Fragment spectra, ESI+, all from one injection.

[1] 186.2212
TALL:
57.0705 [C4H9+] 74.0967 [C4H12N+] 130.1585 [C8H20N+ (loss of C4H8)] 186.2212 [C12H28N+ precursor]
MEDIUM:
41.0387 [C3H5+]
SHORT:
51.9383 69.0190 72.0796 [C4H10N+] 74.0591 85.0872 86.9521 88.0227 123.9714 124.9639 125.8947 126.9464 136.9842 140.1066
Assignment: Ion formula probably C12H28N+. This spectrum alone may not be enough to confirm it. Confidence 0.84.

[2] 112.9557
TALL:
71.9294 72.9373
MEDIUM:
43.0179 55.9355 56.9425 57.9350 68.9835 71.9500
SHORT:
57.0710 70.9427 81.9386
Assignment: Reads as inorganic or metal-containing ion. Confidence 0.80.

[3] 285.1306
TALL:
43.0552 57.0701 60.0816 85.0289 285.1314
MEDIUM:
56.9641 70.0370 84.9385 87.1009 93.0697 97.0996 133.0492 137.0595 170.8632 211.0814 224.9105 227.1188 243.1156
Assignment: Fragments with one fitting formula: 133.0492 C5H9O4+, 93.0697 C7H9+, 85.0289 C4H5O2+, 57.0701 C4H9+.

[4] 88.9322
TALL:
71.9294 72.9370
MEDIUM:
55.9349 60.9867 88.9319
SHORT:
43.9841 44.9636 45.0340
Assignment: Reads as inorganic or metal-containing ion. Confidence 0.80.

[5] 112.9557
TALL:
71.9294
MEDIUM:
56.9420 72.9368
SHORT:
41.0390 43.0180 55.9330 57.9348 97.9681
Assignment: Reads as inorganic or metal-containing ion. Confidence 0.80.

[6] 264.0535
TALL:
59.0484 [C3H7O+] 70.0665 79.0535 [C6H7+] 80.0502 [C5H6N+] 81.0332 [C5H5O+] 84.0447 [C4H6NO+] 84.9459 85.0287 [C4H5O2+] 95.0489 [C6H7O+] 98.0234 [C4H4NO2+] 99.0441 [C5H7O2+] 109.0309 [C3H9O2S+] 111.0407 123.0404 124.0787 146.9860 166.9971 184.0939
Assignment: Ion formula probably C9H14NO6S+. Confidence 0.70.

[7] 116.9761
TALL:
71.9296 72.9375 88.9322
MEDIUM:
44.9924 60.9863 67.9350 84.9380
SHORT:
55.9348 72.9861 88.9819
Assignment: Reads as inorganic or metal-containing ion. Confidence 0.80.

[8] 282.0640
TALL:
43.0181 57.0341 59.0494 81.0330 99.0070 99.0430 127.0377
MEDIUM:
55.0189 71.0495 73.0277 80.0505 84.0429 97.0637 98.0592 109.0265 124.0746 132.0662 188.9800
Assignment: Fragments with one fitting formula: 99.0070 C4H3O3+, 73.0277 C3H5O2+, 71.0495 C4H7O+, 59.0494 C3H7O+, 57.0341 C3H5O+, 43.0181 C2H3O+. Candidate ion formulas, none certain: C12H13ClN3O3+ (68% of fragment height).

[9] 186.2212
TALL:
57.0701 [C4H9+] 130.1580 [C8H20N+ (loss of C4H8)] 186.2212 [C12H28N+ precursor]
MEDIUM:
41.0391 [C3H5+] 74.0969 [C4H12N+] 93.9506 128.1443 130.0639
SHORT:
55.0549 [C4H7+] 67.0187 80.0519 86.0960 [C5H12N+] 96.9539 98.9736 113.9631 137.9815 143.9065 156.9901
Assignment: Ion formula probably C12H28N+. This spectrum alone may not be enough to confirm it. Confidence 0.84.

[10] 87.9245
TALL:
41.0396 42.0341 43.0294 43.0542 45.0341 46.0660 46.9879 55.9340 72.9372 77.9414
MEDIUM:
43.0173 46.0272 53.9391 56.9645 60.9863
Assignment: No annotation.

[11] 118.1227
TALL:
58.0654 [C3H8N+ (loss of C3H8O)] 59.0732 72.0813 [C4H10N+ (loss of C2H6O)]
MEDIUM:
44.0498 [C2H6N+ (loss of C4H10O)] 45.0343 [C2H5O+ (loss of C4H11N)] 71.9295 74.0964 [C4H12N+ (loss of C2H4O)] 85.9376 100.1118 [C6H14N+ (loss of H2O)] 118.1232 [C6H16NO+ precursor]
SHORT:
46.0651 46.9870 55.0538 67.9349 68.9414 72.9339
Assignment: [M+H]+ of C6H15NO, probably N,N-Diethylethanolamine, CCN(CC)CCO. Class: Organonitrogen compounds. Confidence 0.79.
Structure candidates for C6H15NO [M+H]+, most likely first: N,N-Diethylethanolamine, CCN(CC)CCO (0.79); none of these (0.21)

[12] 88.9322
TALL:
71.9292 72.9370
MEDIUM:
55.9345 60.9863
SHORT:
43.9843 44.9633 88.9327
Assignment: Reads as inorganic or metal-containing ion. Confidence 0.80.

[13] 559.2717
TALL:
70.0650 [C4H8N+] 127.0865 [C6H11N2O+] 155.0803 [C7H11N2O2+]
MEDIUM:
110.0714 [C5H8N3+] 126.0551 [C6H8NO2+] 129.0918 213.0858 [C9H13N2O4+] 312.1545 [C14H22N3O5+] 402.7254 419.2386 466.2302 [C21H32N5O7+ (loss of C2H7NO3)] 515.2570 524.2379 540.2640
SHORT:
185.0882 480.7462 501.7447 556.2949
Assignment: Ion formula probably C23H39N6O10+. Confidence 0.51.

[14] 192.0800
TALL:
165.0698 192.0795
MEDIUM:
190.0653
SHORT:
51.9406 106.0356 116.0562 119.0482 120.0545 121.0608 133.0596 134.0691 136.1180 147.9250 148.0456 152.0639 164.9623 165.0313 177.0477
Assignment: Mass differences fit HCN to 165.0698. Candidate ion formulas, none certain: C14H10N+ (25% of fragment height).

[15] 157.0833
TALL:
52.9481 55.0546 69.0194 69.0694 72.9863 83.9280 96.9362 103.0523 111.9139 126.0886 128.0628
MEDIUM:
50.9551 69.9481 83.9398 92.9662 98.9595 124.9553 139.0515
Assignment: Mass differences fit 3 H2O to 103.0523.

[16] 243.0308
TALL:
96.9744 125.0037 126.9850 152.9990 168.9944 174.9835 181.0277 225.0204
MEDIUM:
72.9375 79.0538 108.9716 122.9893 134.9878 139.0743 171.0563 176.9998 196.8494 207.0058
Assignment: Reads as iron adduct ion (FeC10H14NONa+). Confidence 0.87.

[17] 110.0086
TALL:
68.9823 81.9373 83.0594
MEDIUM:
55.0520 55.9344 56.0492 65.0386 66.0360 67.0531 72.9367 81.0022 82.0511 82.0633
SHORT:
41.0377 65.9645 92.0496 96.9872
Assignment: Reads as inorganic or metal-containing ion. Confidence 0.80.

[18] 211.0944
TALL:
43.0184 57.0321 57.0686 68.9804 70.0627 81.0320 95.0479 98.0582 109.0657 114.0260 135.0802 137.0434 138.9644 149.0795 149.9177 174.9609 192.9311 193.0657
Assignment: Fragments with one fitting formula: 135.0802 C9H11O+, 43.0184 C2H3O+.

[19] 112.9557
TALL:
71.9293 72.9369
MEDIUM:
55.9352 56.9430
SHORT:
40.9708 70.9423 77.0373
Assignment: Reads as inorganic or metal-containing ion. Confidence 0.80.

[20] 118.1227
TALL:
44.0501 [C2H6N+ (loss of C4H10O)] 58.0654 [C3H8N+ (loss of C3H8O)] 59.0733 72.0811 [C4H10N+ (loss of C2H6O)]
MEDIUM:
45.0338 [C2H5O+ (loss of C4H11N)] 71.9297 72.9360 74.0959 [C4H12N+ (loss of C2H4O)] 91.0551 100.1125 [C6H14N+ (loss of H2O)] 118.1239
SHORT:
42.0342 53.9395 73.9372
Assignment: [M+H]+ of C6H15NO, probably N,N-Diethylethanolamine, CCN(CC)CCO. Confidence 0.79.
Structure candidates for C6H15NO [M+H]+, most likely first: N,N-Diethylethanolamine, CCN(CC)CCO (0.79); none of these (0.21)

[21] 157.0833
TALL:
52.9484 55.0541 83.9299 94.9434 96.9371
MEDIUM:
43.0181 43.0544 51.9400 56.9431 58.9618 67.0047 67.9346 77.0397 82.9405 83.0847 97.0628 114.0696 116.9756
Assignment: Fragments with one fitting formula: 83.0847 C6H11+, 43.0544 C3H7+.

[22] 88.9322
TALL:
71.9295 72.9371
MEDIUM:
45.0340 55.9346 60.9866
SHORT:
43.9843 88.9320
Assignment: Reads as inorganic or metal-containing ion. Confidence 0.80.

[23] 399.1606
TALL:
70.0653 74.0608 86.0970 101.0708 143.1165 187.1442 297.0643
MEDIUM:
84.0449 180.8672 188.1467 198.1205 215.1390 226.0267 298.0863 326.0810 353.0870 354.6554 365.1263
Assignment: Fragments with one fitting formula: 101.0708 C4H9N2O+, 70.0653 C4H8N+.

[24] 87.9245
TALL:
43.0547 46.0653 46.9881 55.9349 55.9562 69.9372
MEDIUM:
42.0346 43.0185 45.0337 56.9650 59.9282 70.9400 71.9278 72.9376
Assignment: Not annotated.

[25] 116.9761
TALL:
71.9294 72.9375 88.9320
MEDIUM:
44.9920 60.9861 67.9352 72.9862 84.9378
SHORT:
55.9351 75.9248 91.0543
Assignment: Reads as inorganic or metal-containing ion. Confidence 0.80.

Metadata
Organism or sample type: Homo sapiens
Mass spectrometer: 6545 Q-TOF LC/MS
Data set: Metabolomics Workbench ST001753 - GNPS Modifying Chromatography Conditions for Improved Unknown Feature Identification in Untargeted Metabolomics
Tags: GNPS
Repository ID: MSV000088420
